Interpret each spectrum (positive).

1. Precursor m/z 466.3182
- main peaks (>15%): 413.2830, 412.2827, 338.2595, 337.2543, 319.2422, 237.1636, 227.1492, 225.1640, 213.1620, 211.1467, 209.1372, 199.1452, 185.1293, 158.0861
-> [M+H]+ of C26H43NO6, probably glycocholic acid, CC(CCC(=O)NCC(=O)O)C1CCC2C3C(O)CC4CC(O)CCC4(C)C3CC(O)C12C. Class: Steroids and steroid derivatives. Estimated probability 0.86. RT = 216 s.
Peaks:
  209.1372 C9H21O5+
  211.1467 C16H19+
  213.1620 C16H21+
  225.1640 C17H21+
  237.1636 C18H21+
  319.2422 C24H31+
  412.2827 C26H38NO3+ (3 H2O lost)
Possible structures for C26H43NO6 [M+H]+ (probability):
  86% glycocholic acid, CC(CCC(=O)NCC(=O)O)C1CCC2C3C(O)CC4CC(O)CCC4(C)C3CC(O)C12C
  14% something else

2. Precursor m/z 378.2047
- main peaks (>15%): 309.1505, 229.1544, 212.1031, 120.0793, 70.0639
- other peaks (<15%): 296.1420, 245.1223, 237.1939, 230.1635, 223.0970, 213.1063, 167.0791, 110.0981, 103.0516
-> Ion formula probably C19H28N3O5+. This scan alone may not settle the call. Estimated probability 0.77. RT = 158 s.
Peaks:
  70.0639 C4H8N+
  103.0516 C3H7N2O2+
  110.0981 C7H12N+
  120.0793 C8H10N+
  212.1031 C9H14N3O3+
  223.0970 C12H15O4+
  229.1544 C11H21N2O3+
  230.1635 C14H20N3+
  237.1939 C14H25N2O+
  296.1420 C17H18N3O2+ (C2H10O3 lost)

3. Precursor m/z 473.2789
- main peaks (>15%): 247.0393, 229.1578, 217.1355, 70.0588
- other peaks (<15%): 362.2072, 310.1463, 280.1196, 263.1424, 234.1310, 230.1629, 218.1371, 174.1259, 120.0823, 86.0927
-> C25H37N4O5+; most likely C25H36N4O5 as [M+H]+. No structure assigned. Class: Polypeptides. This scan alone may not settle the call. Estimated probability 0.87. RT = 171 s.
Peaks:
  120.0823 C8H10N+
  174.1259 C12H16N+
  217.1355 C13H17N2O+
  229.1578 C16H21O+
  234.1310 C10H20NO5+
  263.1424 C19H19O+
  280.1196 C14H18NO5+
Possible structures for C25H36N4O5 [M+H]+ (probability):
  15% CCC(C)C(NC(=O)C1CCCN1C(=O)C(Cc1ccccc1)NC(=O)C1CCCN1)C(=O)O (in silico)
  3% CC(C)CC(NC(=O)C1CCCN1C(=O)C(Cc1ccccc1)NC(=O)C1CCCN1)C(=O)O (in silico)
  82% something else

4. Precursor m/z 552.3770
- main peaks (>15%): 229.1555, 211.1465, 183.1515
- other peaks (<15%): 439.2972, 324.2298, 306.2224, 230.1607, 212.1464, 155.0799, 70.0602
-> C28H50N5O6+; most likely C28H49N5O6 as [M+H]+. No structure assigned. Estimated probability 0.88. RT = 181 s.
Peaks:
  229.1555 C11H21N2O3+
  324.2298 C17H30N3O3+
  439.2972 C27H39N2O3+
Possible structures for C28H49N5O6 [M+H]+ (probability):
  15% CCC(C)C(N)C(=O)N1CCCC1C(=O)NC(C(=O)N1CCCC1C(=O)NC(C(=O)O)C(C)CC)C(C)CC (in silico)
  7% CC(C)CC(N)C(=O)N1CCCC1C(=O)NC(CC(C)C)C(=O)N1CCCC1C(=O)NC(CC(C)C)C(=O)O
  78% something else

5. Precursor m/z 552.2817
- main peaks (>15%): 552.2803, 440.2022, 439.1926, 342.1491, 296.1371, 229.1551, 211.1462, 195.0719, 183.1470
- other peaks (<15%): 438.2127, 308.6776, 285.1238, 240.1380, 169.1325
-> [M+Na]+ of C27H39N5O6; a weak lead is CCC(C)C(NC(=O)C1CCCN1C(=O)CNC(=O)C1CCCN1C(=O)C(N)Cc1ccccc1)C(=O)O or something close to it. This ion alone may not settle the call. Estimated probability 0.50. RT = 173 s.
Peaks:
  342.1491 C21H21NNaO2+
  552.2803 C27H39N5NaO6+ (precursor)

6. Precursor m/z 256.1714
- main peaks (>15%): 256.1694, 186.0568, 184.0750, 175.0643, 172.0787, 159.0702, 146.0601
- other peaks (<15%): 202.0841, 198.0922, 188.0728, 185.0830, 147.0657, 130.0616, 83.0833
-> Ion formula probably C17H22NO+. Much of the strong signal is not assigned to this ion. RT = 254 s

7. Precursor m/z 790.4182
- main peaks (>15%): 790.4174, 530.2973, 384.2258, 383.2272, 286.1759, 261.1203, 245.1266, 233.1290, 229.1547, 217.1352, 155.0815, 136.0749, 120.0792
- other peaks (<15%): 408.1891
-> [M+H]+ of C41H55N7O9; a weak lead is CCC(C)C(NC(=O)C1CCCN1C(=O)CNC(=O)C1CCCN1C(=O)C(Cc1ccccc1)NC(=O)C1CCCN1C(=O)C(N)Cc1ccc(O)cc1)C(=O)O or something close to it. Estimated probability 0.66. RT = 179 s.
Peaks:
  120.0792 C8H10N+
  136.0749 C8H10NO+
  155.0815 C7H11N2O2+
  217.1352 C13H17N2O+
  229.1547 C11H21N2O3+
  233.1290 C13H17N2O2+
  790.4174 C41H56N7O9+ (precursor)
Possible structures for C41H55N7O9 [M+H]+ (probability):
  66% CCC(C)C(NC(=O)C1CCCN1C(=O)CNC(=O)C1CCCN1C(=O)C(Cc1ccccc1)NC(=O)C1CCCN1C(=O)C(N)Cc1ccc(O)cc1)C(=O)O
  34% something else

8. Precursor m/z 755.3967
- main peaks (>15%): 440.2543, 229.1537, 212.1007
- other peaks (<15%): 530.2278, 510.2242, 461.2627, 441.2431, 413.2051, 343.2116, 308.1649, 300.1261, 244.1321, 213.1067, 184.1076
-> C33H55N8O12+; most likely C33H54N8O12 as [M+H]+. No structure assigned. This scan alone may not settle the call. Estimated probability 0.82. RT = 158 s.
Peaks:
  184.1076 C8H14N3O2+

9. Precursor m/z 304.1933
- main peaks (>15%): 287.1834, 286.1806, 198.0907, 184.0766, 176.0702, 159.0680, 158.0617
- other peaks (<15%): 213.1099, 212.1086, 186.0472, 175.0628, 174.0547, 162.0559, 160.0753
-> Ion formula probably C18H26NO3+. Estimated probability 0.61. RT = 239 s.
Peaks:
  158.0617 C10H8NO+
  160.0753 C10H10NO+
  162.0559 C9H8NO2+
  174.0547 C10H8NO2+
  176.0702 C10H10NO2+
  286.1806 C18H24NO2+ (H2O lost)

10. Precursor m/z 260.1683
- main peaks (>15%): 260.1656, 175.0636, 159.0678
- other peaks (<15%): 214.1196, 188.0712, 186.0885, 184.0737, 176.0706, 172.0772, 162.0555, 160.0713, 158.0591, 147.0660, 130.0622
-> Likely calcium adduct ion: CaC15H26N+. Estimated probability 0.70. RT = 218 s

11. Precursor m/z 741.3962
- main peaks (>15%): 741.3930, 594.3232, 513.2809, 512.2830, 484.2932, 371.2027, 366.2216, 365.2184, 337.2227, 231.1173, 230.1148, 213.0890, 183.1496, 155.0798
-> [M+H]+ of C36H52N8O9; a weak lead is CCC(C)C(NC(=O)C1CCCN1C(=O)CNC(=O)C1CCCN1C(=O)C(N)Cc1ccccc1)C(=O)N1CCCC1C(=O)NC(CC(N)=O)C(=O)O or something close to it. Estimated probability 0.59. RT = 160 s.
Peaks:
  183.1496 C10H19N2O+
  741.3930 C36H53N8O9+ (precursor)
Possible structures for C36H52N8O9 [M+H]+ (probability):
  59% CCC(C)C(NC(=O)C1CCCN1C(=O)CNC(=O)C1CCCN1C(=O)C(N)Cc1ccccc1)C(=O)N1CCCC1C(=O)NC(CC(N)=O)C(=O)O
  3% CC(C)CC(NC(=O)C1CCCN1C(=O)CNC(=O)C1CCCN1C(=O)C(N)Cc1ccccc1)C(=O)N1CCCC1C(=O)NC(CC(N)=O)C(=O)O (in silico)
  38% something else

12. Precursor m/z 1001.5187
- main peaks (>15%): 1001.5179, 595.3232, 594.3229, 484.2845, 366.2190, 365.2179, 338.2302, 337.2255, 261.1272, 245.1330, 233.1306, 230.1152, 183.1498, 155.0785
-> [M+H]+ of C50H68N10O12; a weak lead is CCC(C)C(NC(=O)C1CCCN1C(=O)CNC(=O)C1CCCN1C(=O)C(Cc1ccccc1)NC(=O)C1CCCN1C(=O)C(N)Cc1ccc(O)cc1)C(=O)N1CCCC1C(=O)NC(CC(N)=O)C(=O)O or something close to it. Class: Carboxylic acids and derivatives. Estimated probability 0.50. RT = 173 s.
Peaks:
  183.1498 C10H19N2O+
  1001.5179 C50H69N10O12+ (precursor)
Possible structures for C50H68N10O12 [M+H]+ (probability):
  38% CCC(C)C(NC(=O)C1CCCN1C(=O)CNC(=O)C1CCCN1C(=O)C(Cc1ccccc1)NC(=O)C1CCCN1C(=O)C(N)Cc1ccc(O)cc1)C(=O)N1CCCC1C(=O)NC(CC(N)=O)C(=O)O
  62% something else

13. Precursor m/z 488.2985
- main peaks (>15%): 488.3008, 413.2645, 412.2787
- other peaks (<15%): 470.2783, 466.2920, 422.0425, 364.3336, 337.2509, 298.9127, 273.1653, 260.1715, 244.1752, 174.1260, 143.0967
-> Ion formula probably C26H43NNaO6+. RT = 216 s

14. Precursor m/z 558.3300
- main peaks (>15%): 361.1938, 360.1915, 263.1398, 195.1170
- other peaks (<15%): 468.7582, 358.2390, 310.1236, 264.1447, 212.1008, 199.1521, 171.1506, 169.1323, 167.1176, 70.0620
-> Ion formula probably C29H44N5O6+. Estimated probability 0.55. RT = 168 s.
Peaks:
  167.1176 C9H15N2O+
  171.1506 C9H19N2O+
  195.1170 C15H15+
  358.2390 C22H32NO3+

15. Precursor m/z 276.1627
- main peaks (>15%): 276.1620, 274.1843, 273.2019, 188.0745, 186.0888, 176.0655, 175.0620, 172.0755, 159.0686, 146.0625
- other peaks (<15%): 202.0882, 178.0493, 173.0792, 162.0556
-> Composition C16H22NO3+; not identified further. This scan alone may not settle the call. RT = 260 s

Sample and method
Organism or sample type: Pseudomonas aeruginosa
Instrument: microTOF LC
Sample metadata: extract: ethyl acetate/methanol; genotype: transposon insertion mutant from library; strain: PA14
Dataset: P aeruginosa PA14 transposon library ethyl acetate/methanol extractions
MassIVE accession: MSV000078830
